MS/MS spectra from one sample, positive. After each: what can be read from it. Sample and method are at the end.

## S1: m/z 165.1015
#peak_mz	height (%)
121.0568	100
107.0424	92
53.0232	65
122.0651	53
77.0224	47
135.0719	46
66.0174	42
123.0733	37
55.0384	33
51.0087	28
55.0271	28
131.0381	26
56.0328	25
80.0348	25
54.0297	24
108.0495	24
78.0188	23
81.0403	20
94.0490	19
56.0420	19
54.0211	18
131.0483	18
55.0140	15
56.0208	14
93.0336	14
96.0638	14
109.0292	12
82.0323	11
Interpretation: Ion formula probably C9H13N2O+. This ion alone may not settle the call. Some main peaks are unassigned, so the spectrum may be mixed. Retention time: 0.9 min.

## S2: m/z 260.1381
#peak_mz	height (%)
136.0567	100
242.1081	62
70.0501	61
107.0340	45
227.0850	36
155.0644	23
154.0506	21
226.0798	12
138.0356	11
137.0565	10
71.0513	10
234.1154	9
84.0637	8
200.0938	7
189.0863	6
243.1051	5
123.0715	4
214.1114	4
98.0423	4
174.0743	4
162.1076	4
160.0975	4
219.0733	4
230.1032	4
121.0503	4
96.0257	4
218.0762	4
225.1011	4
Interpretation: Ion formula probably C14H18N3O2+. This ion alone may not settle the call. Some main peaks are unassigned, so the spectrum may be mixed. Retention time: 0.9 min.

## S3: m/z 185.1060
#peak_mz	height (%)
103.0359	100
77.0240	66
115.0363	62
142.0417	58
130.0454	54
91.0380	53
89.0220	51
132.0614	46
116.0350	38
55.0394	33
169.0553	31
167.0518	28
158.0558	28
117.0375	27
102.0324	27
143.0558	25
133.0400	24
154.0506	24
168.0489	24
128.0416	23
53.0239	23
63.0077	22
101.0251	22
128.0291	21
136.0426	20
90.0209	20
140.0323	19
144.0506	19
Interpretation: No confident match or formula. Retention time: 0.9 min.

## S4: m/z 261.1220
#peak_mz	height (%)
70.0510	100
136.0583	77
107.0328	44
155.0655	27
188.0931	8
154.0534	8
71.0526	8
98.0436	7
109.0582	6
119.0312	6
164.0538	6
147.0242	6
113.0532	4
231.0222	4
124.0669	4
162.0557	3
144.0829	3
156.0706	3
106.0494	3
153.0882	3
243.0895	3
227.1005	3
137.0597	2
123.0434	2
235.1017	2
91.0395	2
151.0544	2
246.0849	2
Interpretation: Ion formula probably C14H17N2O3+. This scan alone may not settle the call. Some main peaks are unassigned, so the spectrum may be mixed. Retention time: 0.9 min.

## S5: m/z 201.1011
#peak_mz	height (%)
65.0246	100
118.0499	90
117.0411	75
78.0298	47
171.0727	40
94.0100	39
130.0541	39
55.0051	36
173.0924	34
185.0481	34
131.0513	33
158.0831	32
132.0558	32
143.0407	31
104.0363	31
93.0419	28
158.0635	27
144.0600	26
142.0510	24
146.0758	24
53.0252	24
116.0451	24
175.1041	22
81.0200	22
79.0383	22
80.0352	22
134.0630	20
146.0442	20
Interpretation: Ion formula probably C12H13N2O+. Some main peaks are unassigned, so the spectrum may be mixed. Retention time: 1.0 min.

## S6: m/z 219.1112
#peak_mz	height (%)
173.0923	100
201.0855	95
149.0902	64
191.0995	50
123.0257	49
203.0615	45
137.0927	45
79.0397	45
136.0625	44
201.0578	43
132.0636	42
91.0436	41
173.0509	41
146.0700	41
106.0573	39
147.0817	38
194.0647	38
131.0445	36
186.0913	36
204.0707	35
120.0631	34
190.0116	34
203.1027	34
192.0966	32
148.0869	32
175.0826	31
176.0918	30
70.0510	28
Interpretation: No annotation. Retention time: 1.0 min.

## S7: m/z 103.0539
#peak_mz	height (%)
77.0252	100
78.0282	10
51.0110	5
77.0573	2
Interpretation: Ion formula probably C8H7+. This ion alone may not settle the call. Some main peaks are unassigned, so the spectrum may be mixed. Retention time: 1.1 min.

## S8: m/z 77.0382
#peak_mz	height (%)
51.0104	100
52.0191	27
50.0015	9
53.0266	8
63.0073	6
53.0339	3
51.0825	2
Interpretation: Ion formula probably C6H5+. Possibly formed in the source. Some main peaks are unassigned, so the spectrum may be mixed. Retention time: 1.1 min.

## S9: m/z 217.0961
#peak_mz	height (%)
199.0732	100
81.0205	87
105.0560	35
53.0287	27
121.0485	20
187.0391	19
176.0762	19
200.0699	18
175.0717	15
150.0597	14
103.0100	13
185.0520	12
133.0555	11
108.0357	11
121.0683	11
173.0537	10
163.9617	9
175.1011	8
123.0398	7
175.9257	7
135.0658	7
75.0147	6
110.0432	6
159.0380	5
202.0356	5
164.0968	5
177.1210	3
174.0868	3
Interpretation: Ion formula probably C10H14N2NaO2+. This ion alone may not settle the call. Retention time: 1.1 min.

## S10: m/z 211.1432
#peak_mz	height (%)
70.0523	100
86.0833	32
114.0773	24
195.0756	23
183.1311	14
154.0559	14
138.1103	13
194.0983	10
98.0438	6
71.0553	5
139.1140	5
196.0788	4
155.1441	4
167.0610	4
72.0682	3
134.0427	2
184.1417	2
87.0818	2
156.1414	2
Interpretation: Ion C11H19N2O2+, likely [M+H]+ of C11H18N2O2; structure open. This scan alone may not settle the call. Confidence 0.81. Retention time: 1.1 min.
Peaks: 155.1441: C10H19O+

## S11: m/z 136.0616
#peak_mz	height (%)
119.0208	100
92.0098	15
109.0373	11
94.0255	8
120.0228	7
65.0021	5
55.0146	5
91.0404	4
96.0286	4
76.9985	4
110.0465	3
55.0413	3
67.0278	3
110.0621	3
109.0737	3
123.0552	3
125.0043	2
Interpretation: Ion formula probably C5H6N5+. This scan alone may not settle the call. Some main peaks are unassigned, so the spectrum may be mixed. Retention time: 1.1 min.

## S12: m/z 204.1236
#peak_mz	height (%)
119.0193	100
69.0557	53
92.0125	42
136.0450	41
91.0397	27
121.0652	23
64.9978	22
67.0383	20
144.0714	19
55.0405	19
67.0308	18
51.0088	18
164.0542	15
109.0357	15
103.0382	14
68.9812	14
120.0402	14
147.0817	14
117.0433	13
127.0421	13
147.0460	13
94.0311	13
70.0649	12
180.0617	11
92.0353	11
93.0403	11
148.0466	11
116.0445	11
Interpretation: Composition C10H14N5+; not identified further. This scan alone may not settle the call. Some main peaks are unassigned, so the spectrum may be mixed. Retention time: 1.2 min.

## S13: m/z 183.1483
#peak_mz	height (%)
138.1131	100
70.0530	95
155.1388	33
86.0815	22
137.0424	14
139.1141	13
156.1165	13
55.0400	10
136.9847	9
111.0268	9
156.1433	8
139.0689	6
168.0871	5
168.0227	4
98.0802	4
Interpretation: Ion C10H19N2O+, likely [M+H]+ of C10H18N2O; structure open. This scan alone may not settle the call. Confidence 0.87. Retention time: 1.2 min.

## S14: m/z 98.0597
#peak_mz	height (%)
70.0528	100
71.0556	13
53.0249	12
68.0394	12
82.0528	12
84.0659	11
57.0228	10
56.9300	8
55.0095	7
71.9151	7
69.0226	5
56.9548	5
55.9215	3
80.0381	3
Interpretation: Ion formula probably C5H8NO+. This scan alone may not settle the call. Some main peaks are unassigned, so the spectrum may be mixed. Retention time: 1.2 min.

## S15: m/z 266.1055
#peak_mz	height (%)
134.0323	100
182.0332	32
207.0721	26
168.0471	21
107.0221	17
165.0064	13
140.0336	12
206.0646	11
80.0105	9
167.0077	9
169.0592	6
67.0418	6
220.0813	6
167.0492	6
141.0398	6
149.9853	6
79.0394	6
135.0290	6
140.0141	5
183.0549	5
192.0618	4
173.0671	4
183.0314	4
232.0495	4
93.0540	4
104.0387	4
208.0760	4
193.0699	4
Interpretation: Composition C11H16N5OS+; not identified further. This scan alone may not settle the call. Some main peaks are unassigned, so the spectrum may be mixed. Retention time: 1.2 min.

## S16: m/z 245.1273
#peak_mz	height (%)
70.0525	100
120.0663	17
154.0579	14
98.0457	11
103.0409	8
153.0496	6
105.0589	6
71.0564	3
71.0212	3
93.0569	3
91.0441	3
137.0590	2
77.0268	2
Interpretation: [M+H]+ of C14H16N2O2; a weak lead is cyclo(L-Phe-D-Pro), O=C1NC(Cc2ccccc2)C(=O)N2CCCC12 or something close to it. Likely class: Carboxylic acids and derivatives. This scan alone may not settle the call. Confidence 0.53. Retention time: 1.3 min.
Ranked candidates for C14H16N2O2 [M+H]+: 0.27 cyclo(L-Phe-D-Pro), O=C1NC(Cc2ccccc2)C(=O)N2CCCC12; 0.73 not listed

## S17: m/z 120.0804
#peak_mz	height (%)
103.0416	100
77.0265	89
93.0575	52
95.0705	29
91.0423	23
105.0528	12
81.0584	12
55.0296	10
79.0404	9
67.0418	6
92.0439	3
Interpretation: Ion formula probably C8H10N+. This scan alone may not settle the call. Confidence 0.73. Retention time: 1.3 min.

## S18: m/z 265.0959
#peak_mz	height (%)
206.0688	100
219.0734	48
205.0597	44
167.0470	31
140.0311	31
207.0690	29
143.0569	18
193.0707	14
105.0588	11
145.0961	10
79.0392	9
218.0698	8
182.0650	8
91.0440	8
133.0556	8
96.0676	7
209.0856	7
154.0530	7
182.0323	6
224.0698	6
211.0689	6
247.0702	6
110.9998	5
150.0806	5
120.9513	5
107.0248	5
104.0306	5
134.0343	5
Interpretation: Composition C16H13N2O2+; not identified further. This scan alone may not settle the call. Some main peaks are unassigned, so the spectrum may be mixed. Retention time: 1.3 min.

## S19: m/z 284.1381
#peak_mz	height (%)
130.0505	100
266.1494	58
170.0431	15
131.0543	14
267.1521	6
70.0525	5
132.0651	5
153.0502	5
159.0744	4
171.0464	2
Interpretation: Ion formula probably C16H18N3O2+. Confidence 0.63. Retention time: 1.3 min.

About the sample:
Organism: Antarctic bacteria
MS platform: Agilent QTOF
Project: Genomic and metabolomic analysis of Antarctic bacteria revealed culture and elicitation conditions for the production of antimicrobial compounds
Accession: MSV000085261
